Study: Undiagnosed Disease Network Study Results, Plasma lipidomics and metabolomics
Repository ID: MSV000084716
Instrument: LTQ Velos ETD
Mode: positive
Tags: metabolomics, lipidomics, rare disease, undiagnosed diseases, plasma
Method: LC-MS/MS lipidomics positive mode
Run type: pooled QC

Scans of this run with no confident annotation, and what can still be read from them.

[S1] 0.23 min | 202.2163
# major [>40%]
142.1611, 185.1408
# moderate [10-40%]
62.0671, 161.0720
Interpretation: Ion formula probably C12H28NO+. Some main peaks are unassigned, so the spectrum may be mixed.

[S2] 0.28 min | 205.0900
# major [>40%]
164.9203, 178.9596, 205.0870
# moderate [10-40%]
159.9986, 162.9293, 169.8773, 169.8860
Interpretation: Likely inorganic or metal-containing ion. This scan alone may not settle the call. Confidence 0.78.

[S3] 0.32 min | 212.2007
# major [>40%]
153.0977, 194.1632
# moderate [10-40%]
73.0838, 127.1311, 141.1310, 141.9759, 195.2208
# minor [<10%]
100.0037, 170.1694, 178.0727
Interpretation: Ion formula probably C13H26NO+. This scan alone may not settle the call. Some main peaks are unassigned, so the spectrum may be mixed.

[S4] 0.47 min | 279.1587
# major [>40%]
149.0231 [C8H5O3+ (loss of C8H18O)]
# moderate [10-40%]
262.1798
# minor [<10%]
125.0804, 162.9292, 220.8907, 220.9709, 224.8513, 252.9296
Interpretation: C16H23O4+; most likely C16H22O4 as [M+H]+. No structure assigned. This scan alone may not settle the call. Confidence 0.91.
Possible structures for C16H22O4 [M+H]+ (probability): Dibutyl phthalate, CCCCOC(=O)c1ccccc1C(=O)OCCCC 30%; Diisobutyl phthalate, CC(C)COC(=O)c1ccccc1C(=O)OCC(C)C 10%; MEHP, CCCCC(CC)COC(=O)c1ccccc1C(=O)O 7%; Octyl hydrogen phthalate, CCCCCCCCOC(=O)c1ccccc1C(=O)O 5%; not listed 48%

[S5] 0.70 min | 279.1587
# major [>40%]
149.0231 [C8H5O3+ (loss of C8H18O)]
# moderate [10-40%]
262.1803
# minor [<10%]
162.9290, 181.1829, 220.9711, 253.0218
Interpretation: C16H23O4+; most likely C16H22O4 as [M+H]+. No structure assigned. Likely class: Benzene and substituted derivatives. This scan alone may not settle the call. Confidence 0.90.
Possible structures for C16H22O4 [M+H]+ (probability): Dibutyl phthalate, CCCCOC(=O)c1ccccc1C(=O)OCCCC 29%; Diisobutyl phthalate, CC(C)COC(=O)c1ccccc1C(=O)OCC(C)C 9%; MEHP, CCCCC(CC)COC(=O)c1ccccc1C(=O)O 6%; Octyl hydrogen phthalate, CCCCCCCCOC(=O)c1ccccc1C(=O)O 4%; not listed 52%

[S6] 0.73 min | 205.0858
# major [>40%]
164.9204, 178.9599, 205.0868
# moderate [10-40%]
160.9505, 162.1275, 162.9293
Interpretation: Likely inorganic or metal-containing ion. Confidence 0.80.

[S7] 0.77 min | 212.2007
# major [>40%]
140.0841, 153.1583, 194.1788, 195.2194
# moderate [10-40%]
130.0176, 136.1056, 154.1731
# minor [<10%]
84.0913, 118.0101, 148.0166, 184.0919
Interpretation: Ion formula probably C13H26NO+. Some main peaks are unassigned, so the spectrum may be mixed.

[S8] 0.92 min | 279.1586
# major [>40%]
149.0231 [C8H5O3+ (loss of C8H18O)]
# moderate [10-40%]
252.9285, 262.1800
# minor [<10%]
162.9290, 174.2071, 261.8146
Interpretation: C16H23O4+; most likely C16H22O4 as [M+H]+. No structure assigned. This scan alone may not settle the call. Confidence 0.91.
Possible structures for C16H22O4 [M+H]+ (probability): Dibutyl phthalate, CCCCOC(=O)c1ccccc1C(=O)OCCCC 30%; Diisobutyl phthalate, CC(C)COC(=O)c1ccccc1C(=O)OCC(C)C 10%; MEHP, CCCCC(CC)COC(=O)c1ccccc1C(=O)O 7%; Octyl hydrogen phthalate, CCCCCCCCOC(=O)c1ccccc1C(=O)O 5%; not listed 48%

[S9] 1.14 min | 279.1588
# major [>40%]
149.0232 [C8H5O3+ (loss of C8H18O)]
# moderate [10-40%]
262.1796
# minor [<10%]
162.9287, 199.8515, 234.9189, 252.9283
Interpretation: C16H23O4+; most likely C16H22O4 as [M+H]+. No structure assigned. This scan alone may not settle the call. Confidence 0.91.
Possible structures for C16H22O4 [M+H]+ (probability): Dibutyl phthalate, CCCCOC(=O)c1ccccc1C(=O)OCCCC 30%; Diisobutyl phthalate, CC(C)COC(=O)c1ccccc1C(=O)OCC(C)C 10%; MEHP, CCCCC(CC)COC(=O)c1ccccc1C(=O)O 7%; Octyl hydrogen phthalate, CCCCCCCCOC(=O)c1ccccc1C(=O)O 5%; not listed 48%

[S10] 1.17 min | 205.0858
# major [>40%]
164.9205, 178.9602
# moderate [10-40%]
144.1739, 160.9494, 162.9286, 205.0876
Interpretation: Likely inorganic or metal-containing ion. Confidence 0.80.

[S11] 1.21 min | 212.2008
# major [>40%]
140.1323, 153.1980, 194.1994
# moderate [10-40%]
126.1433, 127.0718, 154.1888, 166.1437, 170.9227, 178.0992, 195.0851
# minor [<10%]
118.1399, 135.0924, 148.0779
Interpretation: Ion formula probably C13H26NO+. This scan alone may not settle the call. Some main peaks are unassigned, so the spectrum may be mixed.

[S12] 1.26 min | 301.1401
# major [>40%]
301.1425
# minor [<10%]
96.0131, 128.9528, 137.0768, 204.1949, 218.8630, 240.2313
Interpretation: Ion formula C16H22NaO4+; adduct and structure open. This ion alone may not settle the call.

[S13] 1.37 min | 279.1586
# major [>40%]
149.0231 [C8H5O3+ (loss of C8H18O)]
# moderate [10-40%]
252.9285, 262.1802
# minor [<10%]
114.0389, 162.9304, 164.9218, 170.9236, 220.9717
Interpretation: C16H23O4+; most likely C16H22O4 as [M+H]+. No structure assigned. This scan alone may not settle the call. Confidence 0.90.
Possible structures for C16H22O4 [M+H]+ (probability): Dibutyl phthalate, CCCCOC(=O)c1ccccc1C(=O)OCCCC 29%; Diisobutyl phthalate, CC(C)COC(=O)c1ccccc1C(=O)OCC(C)C 9%; MEHP, CCCCC(CC)COC(=O)c1ccccc1C(=O)O 6%; Octyl hydrogen phthalate, CCCCCCCCOC(=O)c1ccccc1C(=O)O 4%; not listed 52%

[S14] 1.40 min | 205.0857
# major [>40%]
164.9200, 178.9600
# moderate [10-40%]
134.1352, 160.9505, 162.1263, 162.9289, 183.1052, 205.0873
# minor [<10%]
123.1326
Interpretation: Likely inorganic or metal-containing ion. Confidence 0.80.

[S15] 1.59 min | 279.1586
# major [>40%]
149.0231 [C8H5O3+ (loss of C8H18O)]
# moderate [10-40%]
262.1801
# minor [<10%]
162.9274, 220.9699, 252.9293
Interpretation: C16H23O4+; most likely C16H22O4 as [M+H]+. No structure assigned. This scan alone may not settle the call. Confidence 0.82.
Possible structures for C16H22O4 [M+H]+ (probability): Dibutyl phthalate, CCCCOC(=O)c1ccccc1C(=O)OCCCC 23%; Diisobutyl phthalate, CC(C)COC(=O)c1ccccc1C(=O)OCC(C)C 6%; Octyl hydrogen phthalate, CCCCCCCCOC(=O)c1ccccc1C(=O)O 5%; not listed 66%

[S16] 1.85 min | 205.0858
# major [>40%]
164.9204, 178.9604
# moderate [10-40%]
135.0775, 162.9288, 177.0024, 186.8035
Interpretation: Likely inorganic or metal-containing ion. Confidence 0.80.

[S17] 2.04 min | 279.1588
# major [>40%]
149.0232 [C8H5O3+ (loss of C8H18O)]
# moderate [10-40%]
252.9285, 262.1800
# minor [<10%]
170.9226, 220.9704, 253.9636
Interpretation: C16H23O4+; most likely C16H22O4 as [M+H]+. No structure assigned. This scan alone may not settle the call. Confidence 0.88.
Possible structures for C16H22O4 [M+H]+ (probability): Diisobutyl phthalate, CC(C)COC(=O)c1ccccc1C(=O)OCC(C)C 24%; Octyl hydrogen phthalate, CCCCCCCCOC(=O)c1ccccc1C(=O)O 6%; Dibutyl phthalate, CCCCOC(=O)c1ccccc1C(=O)OCCCC 6%; not listed 64%

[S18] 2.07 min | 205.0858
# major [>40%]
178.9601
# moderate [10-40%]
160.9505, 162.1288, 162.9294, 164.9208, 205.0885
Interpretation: Likely inorganic or metal-containing ion. Confidence 0.80.

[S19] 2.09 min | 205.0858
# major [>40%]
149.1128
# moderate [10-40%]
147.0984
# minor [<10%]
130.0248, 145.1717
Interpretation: Ion formula probably C12H13O3+. This scan alone may not settle the call. Some main peaks are unassigned, so the spectrum may be mixed.

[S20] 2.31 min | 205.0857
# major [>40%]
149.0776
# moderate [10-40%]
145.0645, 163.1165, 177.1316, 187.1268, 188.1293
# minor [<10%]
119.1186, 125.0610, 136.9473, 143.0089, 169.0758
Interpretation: Ion formula probably C12H13O3+. This scan alone may not settle the call. Some main peaks are unassigned, so the spectrum may be mixed.

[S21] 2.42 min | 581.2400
# major [>40%]
295.0216
# moderate [10-40%]
253.0402, 537.2325
# minor [<10%]
285.0601 [C13H9N4O4+], 297.0539, 563.2201
Interpretation: Ion formula probably C33H33N4O6+. Likely class: Tetrapyrroles and derivatives. This scan alone may not settle the call. Confidence 0.73.

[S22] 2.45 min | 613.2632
# major [>40%]
312.1105 [C17H16N2O4+•], 327.1334 [C18H19N2O4+], 581.2384 [C33H33N4O6+ (loss of CH4O)]
# moderate [10-40%]
128.9532, 295.1063 [C17H15N2O3+], 297.1227 [C17H17N2O3+], 315.1338 [C17H19N2O4+], 522.2309, 537.2501 [C32H33N4O4+ (loss of C2H4O3)]
# minor [<10%]
164.9205, 253.0973 [C15H13N2O2+], 254.0918 [C14H12N3O2+], 267.1132 [C16H15N2O2+], 299.1431 [C22H19O+], 357.1476 [C24H21O3+], 364.3418, 406.1060 [C26H16NO4+], 430.1784, 463.2104, 478.1948 [C26H28N3O6+ (loss of C8H9NO)], 490.1925, 563.2250
Interpretation: C34H37N4O7+; most likely C34H36N4O7 as [M+H]+. No structure assigned. Likely class: Tetrapyrroles and derivatives. Confidence 0.81.
